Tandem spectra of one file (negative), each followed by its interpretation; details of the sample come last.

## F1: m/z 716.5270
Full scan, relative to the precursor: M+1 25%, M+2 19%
S, 50-100%: 255.2337 [C16H31O2-] 281.2485 [C18H33O2-]. W, 0-10%: 96.9212 253.2184 413.4306 625.7881 716.5345.
What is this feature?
Tentatively the lipid PE 34:1 (C39H76NO8P, [M-H]-). RT 19.3 min. Energy setting: 30.

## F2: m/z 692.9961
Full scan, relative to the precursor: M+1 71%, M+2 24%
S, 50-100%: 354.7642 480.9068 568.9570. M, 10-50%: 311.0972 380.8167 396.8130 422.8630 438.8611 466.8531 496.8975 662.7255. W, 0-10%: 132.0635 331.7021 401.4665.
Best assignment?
Reads as inorganic or metal-containing ion. RT 19.6 min. Energy setting: 30.

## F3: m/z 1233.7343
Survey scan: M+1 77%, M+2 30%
S, 50-100%: 152.9958 [C3H6O5P-]. M, 10-50%: 78.9589 [O3P-] 279.2331 [C18H31O2-] 433.2368 [C21H38O7P-]. W, 0-10%: 96.9693 [H2O4P-] 130.0792 163.0930 279.2050 342.0611 415.2269 [C28H31O3-] 934.6781 984.5403.
Best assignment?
Likely formula C67H112O16P2 ([M-H]-, ion C67H111O16P2-). Likely class: Glycerophospholipids. RT 19.2 min. Energy setting: 30.
Ranked candidates for C67H112O16P2 [M-H]-: CCC=CCC=CCC=CCC=CCC=CCC=CCCC(=O)OCC(O)COP(=O)(O)OCC(O)COP(=O)(O)OCC(COC(=O)CCCCCCCC=CCC=CCCCCC)OC(=O)CCCCCCCC=CCC=CCCCCC (0.18); something else (0.82)

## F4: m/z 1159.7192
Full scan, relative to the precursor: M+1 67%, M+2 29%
S, 50-100%: 152.9959 [C3H6O5P-]. M, 10-50%: 78.9591 [O3P-] 253.2176 [C16H29O2-] 279.2334 [C18H31O2-]. W, 0-10%: 52.0659 76.0819 231.9302 411.4208 [C27H55O2-] 433.2358 [C21H38O7P-] 667.0115 970.1573.
Which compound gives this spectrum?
Tentative composition C61H109O16P2-. Likely class: Glycerophospholipids. RT 19.5 min. Energy setting: 30.
Ranked candidates for C61H110O16P2 [M-H]-: CCCCCC=CCC=CCCCCCCCC(=O)OCC(O)COP(=O)(O)OCC(O)COP(=O)(O)OCC(COC(=O)CCCCCCCC=CCC=CCCCCC)OC(=O)CCCCCCCC=CCCCCCC (0.10); CCCCCC=CCC=CCCCCCCCC(=O)OCC(O)COP(=O)(O)OCC(O)COP(=O)(O)OCC(COC(=O)CCCCCCCC=CCCCCCC)OC(=O)CCCCCCCC=CCC=CCCCCC (0.06); CCCCCC=CCC=CCCCCCCCC(=O)OCC(COP(=O)(O)OCC(O)COP(=O)(O)OCC(O)COC(=O)CCCCCCCC=CCCCCCC)OC(=O)CCCCCCCC=CCC=CCCCCC (0.05); something else (0.79)

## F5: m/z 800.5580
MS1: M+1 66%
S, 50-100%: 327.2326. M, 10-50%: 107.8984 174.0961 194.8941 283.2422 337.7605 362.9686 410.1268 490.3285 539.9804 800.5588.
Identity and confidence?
Likely formula C47H80NO7P ([M-H]-, ion C47H79NO7P-). RT 19.5 min. Energy setting: 30.

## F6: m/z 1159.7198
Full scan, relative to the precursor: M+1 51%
S, 50-100%: 152.9957 [C3H6O5P-]. M, 10-50%: 78.9589 [O3P-] 279.2338 [C18H31O2-]. W, 0-10%: 96.9693 154.8431 253.2173 [C16H29O2-] 356.0482 427.0145 453.8193 783.4896 857.8114 [C60H105O2-] 1047.8923.
Best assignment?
Tentative composition C61H109O16P2-. Likely class: Glycerophospholipids. RT 19.1 min. Energy setting: 30.
Ranked candidates for C61H110O16P2 [M-H]-: CCCCCC=CCC=CCCCCCCCC(=O)OCC(O)COP(=O)(O)OCC(O)COP(=O)(O)OCC(COC(=O)CCCCCCCC=CCC=CCCCCC)OC(=O)CCCCCCCC=CCCCCCC (0.10); CCCCCC=CCC=CCCCCCCCC(=O)OCC(O)COP(=O)(O)OCC(O)COP(=O)(O)OCC(COC(=O)CCCCCCCC=CCCCCCC)OC(=O)CCCCCCCC=CCC=CCCCCC (0.06); CCCCCC=CCC=CCCCCCCCC(=O)OCC(COP(=O)(O)OCC(O)COP(=O)(O)OCC(O)COC(=O)CCCCCCCC=CCCCCCC)OC(=O)CCCCCCCC=CCC=CCCCCC (0.05); something else (0.79)

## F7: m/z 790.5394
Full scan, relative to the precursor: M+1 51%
S, 50-100%: 255.2329 [C16H31O2-] 281.2483 [C18H33O2-] 283.2664 327.2328 [C22H31O2-]. M, 10-50%: 78.9590 [O3P-] 140.0120 [C2H7NO4P-] 196.0379 [C5H11NO5P-] 480.3079 730.5762 790.5403 [C45H77NO8P- (precursor)]. W, 0-10%: 59.0133 [C2H3O2-] 229.1960 [C17H25-] 255.2064 492.3499.
Which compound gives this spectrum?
The ion is C45H77NO8P-. Likely class: Glycerophospholipids. RT 19.4 min. Energy setting: 30.

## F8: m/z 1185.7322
S, 50-100%: 152.9958 [C3H6O5P-] 279.2328 [C18H31O2-]. M, 10-50%: 78.9590 [O3P-] 433.2362 [C21H38O7P-]. W, 0-10%: 96.9695 351.6708 415.2247 [C21H36O6P-] 532.5332 605.8155 695.4671 [C39H68O8P-] 714.2382 754.7337 895.0288 1092.5548.
Best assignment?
Likely formula C63H112O16P2 ([M-H]-, ion C63H111O16P2-). Likely class: Glycerophospholipids. RT 19.3 min. Energy setting: 30.
Ranked candidates for C63H112O16P2 [M-H]-: CCCCCC=CCC=CCCCCCCCC(=O)OCC(O)COP(=O)(O)OCC(O)COP(=O)(O)OCC(COC(=O)CCCCCCCC=CCC=CCCCCC)OC(=O)CCCCCCCC=CCC=CCCCCC (0.43); 1,2,2'-trilinoleoyl-,1'-monolysocardiolipin, CCCCCC=CCC=CCCCCCCCC(=O)OCC(COP(=O)(O)OCC(O)COP(=O)(O)OCC(CO)OC(=O)CCCCCCCC=CCC=CCCCCC)OC(=O)CCCCCCCC=CCC=CCCCCC (0.15); something else (0.42)

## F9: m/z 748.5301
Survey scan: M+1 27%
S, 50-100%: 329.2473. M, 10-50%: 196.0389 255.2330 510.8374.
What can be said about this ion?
The ion is C43H75NO7P-. A better scan would help confirm this. RT 19.7 min. Energy setting: 30.

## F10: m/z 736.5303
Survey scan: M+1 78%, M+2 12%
S, 50-100%: 303.2326 [C20H31O2-]. M, 10-50%: 736.5211 [C42H75NO7P- (precursor)]. W, 0-10%: 78.9592 [O3P-] 140.0123 [C2H7NO4P-] 271.9988 413.3712 450.3016 699.2974.
Identity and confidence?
Tentative composition C42H75NO7P-. RT 19.1 min. Energy setting: 30.

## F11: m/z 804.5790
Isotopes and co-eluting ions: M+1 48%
S, 50-100%: 281.2486 [C18H33O2-]. M, 10-50%: 78.9590 [O3P-] 168.0430 [C4H11NO4P-] 255.2330 [C16H31O2-] 297.2790 [C19H37O2-] 744.5923. W, 0-10%: 53.9099 65.0857 86.1052 169.0463 282.2535 327.2335 [C22H31O2-] 474.8708 743.6103.
What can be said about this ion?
Probably PC 34:1, C42H82NO8P, as [M+HCOO]-. RT 19.5 min. Energy setting: 30.

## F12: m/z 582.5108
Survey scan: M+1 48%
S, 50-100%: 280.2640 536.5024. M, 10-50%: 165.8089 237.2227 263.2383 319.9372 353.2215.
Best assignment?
The ion is C35H68NO5-. RT 19.5 min. Energy setting: 30.

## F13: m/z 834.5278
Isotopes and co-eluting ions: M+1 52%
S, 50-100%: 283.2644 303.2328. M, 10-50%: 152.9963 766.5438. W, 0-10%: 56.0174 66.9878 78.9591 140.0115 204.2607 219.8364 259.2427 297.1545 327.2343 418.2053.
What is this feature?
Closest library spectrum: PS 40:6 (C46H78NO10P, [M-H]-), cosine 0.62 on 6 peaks; too weak to name it. RT 19.2 min. Energy setting: 30.

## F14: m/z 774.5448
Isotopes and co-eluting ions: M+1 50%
S, 50-100%: 327.2327 [C22H31O2-]. M, 10-50%: 59.0134 [C2H3O2-] 78.9590 [O3P-] 140.0117 [C2H7NO4P-] 196.0377 [C5H11NO5P-] 283.2433 [C21H31-] 446.3032 [C23H45NO5P-] 464.3155 774.5479 [C45H77NO7P- (precursor)]. W, 0-10%: 54.9901 210.8257 229.1958 [C17H25-] 267.2713 486.1035.
Best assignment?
Tentatively the lipid PE O-40:7 (C45H78NO7P, [M-H]-). RT 19.4 min. Energy setting: 30.

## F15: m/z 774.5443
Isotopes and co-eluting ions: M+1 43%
S, 50-100%: 283.2424 [C21H31-] 327.2329 [C22H31O2-] 464.3139 [C23H47NO6P-]. M, 10-50%: 59.0134 [C2H3O2-] 78.9590 [O3P-] 140.0120 [C2H7NO4P-] 196.0384 [C5H11NO5P-] 267.2690 [C18H35O-] 446.3058 774.5460 [C45H77NO7P- (precursor)]. W, 0-10%: 229.1960 [C17H25-] 282.2497 638.9680 758.0674.
Best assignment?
Tentatively the lipid PE O-40:7 (C45H78NO7P, [M-H]-). RT 19.6 min. Energy setting: 30.

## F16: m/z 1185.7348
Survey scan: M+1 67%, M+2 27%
S, 50-100%: 152.9958 [C3H6O5P-] 279.2329 [C18H31O2-]. M, 10-50%: 78.9590 [O3P-] 433.2366 [C21H38O7P-]. W, 0-10%: 96.9696 [H2O4P-] 171.0064 [C3H8O6P-] 280.2365 415.2265 695.4650.
Best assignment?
Likely formula C63H112O16P2 ([M-H]-, ion C63H111O16P2-). Likely class: Glycerophospholipids. RT 19.5 min. Energy setting: 30.
Ranked candidates for C63H112O16P2 [M-H]-: CCCCCC=CCC=CCCCCCCCC(=O)OCC(O)COP(=O)(O)OCC(O)COP(=O)(O)OCC(COC(=O)CCCCCCCC=CCC=CCCCCC)OC(=O)CCCCCCCC=CCC=CCCCCC (0.43); 1,2,2'-trilinoleoyl-,1'-monolysocardiolipin, CCCCCC=CCC=CCCCCCCCC(=O)OCC(COP(=O)(O)OCC(O)COP(=O)(O)OCC(CO)OC(=O)CCCCCCCC=CCC=CCCCCC)OC(=O)CCCCCCCC=CCC=CCCCCC (0.15); something else (0.42)

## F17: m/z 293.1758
S, 50-100%: 221.1546 [C14H21O2- loss of C3H4O2] 236.1053 [C13H16O4-•]. M, 10-50%: 193.1598 [C13H21O-] 220.1471 [C14H20O2-•] 293.1772 [C17H25O4- (precursor)]. W, 0-10%: 52.9761 71.0137 136.0896 192.1158 233.0086 249.1867 [C16H25O2- loss of CO2].
Which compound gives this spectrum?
[M-H]- of C17H26O4; probably CC(C)(C)C1=CC(O)(CCC(=O)O)C=C(C(C)(C)C)C1=O or a near isomer. Likely class: Prenol lipids. RT 19.5 min. Energy setting: 30.
Ranked candidates for C17H26O4 [M-H]-: CC(C)(C)C1=CC(O)(CCC(=O)O)C=C(C(C)(C)C)C1=O (0.46); something else (0.54)

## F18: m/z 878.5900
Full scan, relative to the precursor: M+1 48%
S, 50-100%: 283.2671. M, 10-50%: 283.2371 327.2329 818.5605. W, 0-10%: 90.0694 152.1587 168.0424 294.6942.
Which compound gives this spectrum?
Tentative composition C49H85NO10P-. A better scan would help confirm this. Much of the strong signal is not assigned to this ion. RT 19.3 min. Energy setting: 30.

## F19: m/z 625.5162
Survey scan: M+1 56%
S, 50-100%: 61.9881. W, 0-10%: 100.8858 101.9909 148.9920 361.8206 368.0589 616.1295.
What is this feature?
Ranked ion formulas (unconfirmed): C36H69N2O6-, score 0.26. RT 19.5 min. Energy setting: 30.

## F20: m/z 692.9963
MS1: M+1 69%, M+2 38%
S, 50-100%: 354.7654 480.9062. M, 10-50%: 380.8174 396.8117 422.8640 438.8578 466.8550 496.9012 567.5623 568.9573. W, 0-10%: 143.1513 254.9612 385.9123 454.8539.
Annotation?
Reads as inorganic or metal-containing ion. RT 19.4 min. Energy setting: 30.

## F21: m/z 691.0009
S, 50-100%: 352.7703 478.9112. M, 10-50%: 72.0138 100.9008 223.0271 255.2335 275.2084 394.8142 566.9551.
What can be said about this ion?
Reads as inorganic or metal-containing ion. RT 19.4 min. Energy setting: 30.

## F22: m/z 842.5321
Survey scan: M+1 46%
S, 50-100%: 327.2336 [C22H31O2-] 774.5468. M, 10-50%: 78.9590 [O3P-] 283.2418 303.2321 [C20H31O2-] 304.2377 464.3136. W, 0-10%: 59.0134 [C2H3O2-] 140.0116 152.9953 168.0431 196.0380 229.1963 [C17H25-] 782.6032.
Which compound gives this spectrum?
Tentatively the lipid PE O-40:7 (C45H78NO7P, [M-H+HCOONa]-). This ion alone may not settle the call. RT 19.4 min. Energy setting: 30.

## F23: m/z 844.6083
S, 50-100%: 279.2328 [C18H31O2-] 281.2489 [C18H33O2-] 283.2649 [C18H35O2-] 293.2494 [C19H33O2-] 295.2639 [C19H35O2-] 297.2802 [C19H37O2-] 307.2641 [C20H35O2-] 776.5474 784.5815. M, 10-50%: 78.9590 [O3P-] 327.2325 [C22H31O2-] 328.2354 329.2406 465.3155.
Which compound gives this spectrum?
Tentative composition C46H87NO10P-. The spectrum may be mixed. RT 19.2 min. Energy setting: 30.

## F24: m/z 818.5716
S, 50-100%: 303.2330 [C20H31O2-]. M, 10-50%: 311.2951 [C20H39O2-] 327.2344 329.2481 [C22H33O2-] 750.5426 [C43H77NO7P- loss of C4H4O]. W, 0-10%: 59.0134 [C2H3O2-] 78.9590 [O3P-] 140.0120 [C2H7NO4P-] 196.0386 [C5H11NO5P-] 269.2450 281.2492 [C18H33O2-] 309.2812 423.7508 464.3156.
Best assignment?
Tentative composition C47H81NO8P-. This spectrum alone may not be enough to confirm it. The spectrum may be mixed. RT 19.7 min. Energy setting: 30.

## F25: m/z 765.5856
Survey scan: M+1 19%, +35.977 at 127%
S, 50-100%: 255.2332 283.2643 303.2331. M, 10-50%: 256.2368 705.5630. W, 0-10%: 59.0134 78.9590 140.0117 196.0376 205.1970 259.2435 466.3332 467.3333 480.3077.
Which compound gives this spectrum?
Probably PC O-32:0, C40H82NO7P, as [M+HCOO]-. The selected precursor is its M+1 isotope peak. RT 19.3 min. Energy setting: 30.

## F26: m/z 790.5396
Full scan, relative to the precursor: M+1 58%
S, 50-100%: 283.2665 327.2330 [C22H31O2-]. M, 10-50%: 78.9588 [O3P-] 140.0120 [C2H7NO4P-] 255.2336 [C16H31O2-] 283.2442 480.3107 790.5414 [C45H77NO8P- (precursor)]. W, 0-10%: 59.0134 [C2H3O2-] 196.0380 [C5H11NO5P-] 229.1960 [C17H25-] 281.2486 [C18H33O2-] 328.2372 730.5789.
Annotation?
The ion is C45H77NO8P-. Likely class: Glycerophospholipids. RT 19.6 min. Energy setting: 30.

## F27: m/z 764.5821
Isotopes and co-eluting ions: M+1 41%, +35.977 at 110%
S, 50-100%: 255.2329 [C16H31O2-]. M, 10-50%: 704.5600 [C39H79NO7P- loss of C2H4O2]. W, 0-10%: 52.0508 78.9590 255.2112 303.2335 329.2472 383.2192 448.3173 466.3302 604.9570 739.6520.
Which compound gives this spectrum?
Likely formula C40H82NO7P ([M+HCOO]-, ion C41H83NO9P-). Likely class: Glycerophospholipids. RT 19.4 min. Energy setting: 30.

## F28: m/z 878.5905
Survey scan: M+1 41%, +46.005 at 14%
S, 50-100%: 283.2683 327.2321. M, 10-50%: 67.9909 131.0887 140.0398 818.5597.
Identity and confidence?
The ion is C49H85NO10P-. Much of the strong signal is not assigned to this ion. RT 19.4 min. Energy setting: 30.

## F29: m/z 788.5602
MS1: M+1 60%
S, 50-100%: 281.2486 [C18H33O2-] 283.2670. M, 10-50%: 78.9590 [O3P-] 152.9962 [C3H6O5P-] 327.2328 [C22H31O2-] 419.2534 788.5541 [C46H79NO7P- (precursor)]. W, 0-10%: 258.2045 281.1974 289.9669 418.3360 478.3260 485.5420 701.5113.
Best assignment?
Tentative composition C46H79NO7P-. This spectrum alone may not be enough to confirm it. RT 19.7 min. Energy setting: 30.

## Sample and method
Instrument: Thermo Q Exactive Orbitrap
Study design: Heart lipidomics of wild type and CHCHD10 S55L heterozygous knock-in mice fed a control or high fat diet from in utero until 75 days. The study tests how high fat diet alters the heart lipid profile in mutant versus wild type mice.
Method: negative mode
Run type: pooled QC
This injection: genotype: WT; material: Heart; sample source: Heart
Project: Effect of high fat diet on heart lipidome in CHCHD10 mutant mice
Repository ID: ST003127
